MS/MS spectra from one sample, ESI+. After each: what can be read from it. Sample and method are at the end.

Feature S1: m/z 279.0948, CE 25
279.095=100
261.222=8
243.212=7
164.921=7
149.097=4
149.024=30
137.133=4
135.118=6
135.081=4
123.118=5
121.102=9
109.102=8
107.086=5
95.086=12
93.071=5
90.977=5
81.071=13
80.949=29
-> Tentative composition C18H16OP+. The call may need more than this one scan. The spectrum may be mixed. It comes off at 0.4 min.

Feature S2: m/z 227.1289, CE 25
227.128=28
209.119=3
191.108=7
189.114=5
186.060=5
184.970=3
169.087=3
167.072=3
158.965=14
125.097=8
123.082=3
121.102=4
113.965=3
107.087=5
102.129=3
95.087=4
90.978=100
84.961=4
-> Tentative composition C12H19O4+. Possibly formed in the source. Much of the strong signal is not assigned to this ion. The spectrum may be mixed. It comes off at 0.4 min.

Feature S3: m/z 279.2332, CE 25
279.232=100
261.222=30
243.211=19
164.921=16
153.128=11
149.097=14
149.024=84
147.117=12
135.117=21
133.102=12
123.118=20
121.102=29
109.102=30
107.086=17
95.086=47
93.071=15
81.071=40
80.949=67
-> The ion is C18H31O2+. (p = 1.00) The spectrum may be mixed. It comes off at 0.4 min.
Fragment ions: m/z 81.071 C6H9+ | m/z 93.071 C7H9+ | m/z 95.086 C7H11+ | m/z 107.086 C8H11+ | m/z 109.102 C8H13+ | m/z 121.102 C9H13+ | m/z 123.118 C9H15+ | m/z 133.102 C10H13+ | m/z 135.117 C10H15+ | m/z 147.117 C11H15+ | m/z 149.097 C10H13O+ | m/z 153.128 C10H17O+ | m/z 279.232 precursor

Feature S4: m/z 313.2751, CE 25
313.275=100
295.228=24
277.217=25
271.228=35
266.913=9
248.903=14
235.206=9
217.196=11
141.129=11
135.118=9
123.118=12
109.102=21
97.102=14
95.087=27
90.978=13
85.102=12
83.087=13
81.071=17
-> The ion is C19H37O3+. Possibly formed in the source. (p = 0.99) The spectrum may be mixed. It comes off at 0.4 min.
Fragment ions: m/z 81.071 C6H9+ | m/z 83.087 C6H11+ | m/z 85.102 C6H13+ | m/z 95.087 C7H11+ | m/z 97.102 C7H13+ | m/z 109.102 C8H13+ | m/z 123.118 C9H15+ | m/z 135.118 C10H15+ | m/z 141.129 C9H17O+ | m/z 313.275 precursor

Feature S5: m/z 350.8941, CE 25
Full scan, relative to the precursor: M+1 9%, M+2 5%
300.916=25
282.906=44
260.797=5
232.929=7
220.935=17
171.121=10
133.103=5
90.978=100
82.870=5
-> Likely inorganic or metal-containing ion. (p = 0.80). It comes off at 0.4 min.

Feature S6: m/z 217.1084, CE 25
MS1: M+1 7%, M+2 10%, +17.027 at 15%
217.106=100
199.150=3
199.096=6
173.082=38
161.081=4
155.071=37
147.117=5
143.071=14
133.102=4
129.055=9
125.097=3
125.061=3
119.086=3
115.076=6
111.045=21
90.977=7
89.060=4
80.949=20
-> By mass alone: 143.071 C7H11O3+, 125.097 C8H13O+, 125.061 C7H9O2+, 111.045 C6H7O2+, 89.060 C4H9O2+. It comes off at 0.4 min.

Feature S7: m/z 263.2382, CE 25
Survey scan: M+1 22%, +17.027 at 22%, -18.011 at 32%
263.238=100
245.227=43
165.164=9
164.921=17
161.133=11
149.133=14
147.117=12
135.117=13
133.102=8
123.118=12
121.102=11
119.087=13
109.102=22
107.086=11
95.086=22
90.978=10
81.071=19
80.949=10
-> The ion is C18H31O+. (p = 1.00). It comes off at 0.4 min.
Fragment ions: m/z 81.071 C6H9+ | m/z 95.086 C7H11+ | m/z 107.086 C8H11+ | m/z 109.102 C8H13+ | m/z 119.087 C9H11+ | m/z 121.102 C9H13+ | m/z 123.118 C9H15+ | m/z 133.102 C10H13+ | m/z 135.117 C10H15+ | m/z 147.117 C11H15+ | m/z 149.133 C11H17+ | m/z 165.164 C12H21+ | m/z 263.238 precursor

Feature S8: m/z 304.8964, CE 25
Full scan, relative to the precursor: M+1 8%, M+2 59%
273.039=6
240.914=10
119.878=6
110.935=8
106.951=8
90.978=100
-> Likely inorganic or metal-containing ion. A better scan would help confirm this. (p = 0.78). It comes off at 0.4 min.

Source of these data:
Source: Mus musculus
MS platform: Thermo Q Exactive Plus Orbitrap
This injection: genotype: LBP overexpression knock-in (LBP KI/KI); material: liver; time: 16 weeks; method: positive mode, reversed phase C18; treatment: high-fat diet; chromatography: Reversed phase; ACQUITY UPLC CSH C18 (100 x 2.1mm,1.7um)
Title: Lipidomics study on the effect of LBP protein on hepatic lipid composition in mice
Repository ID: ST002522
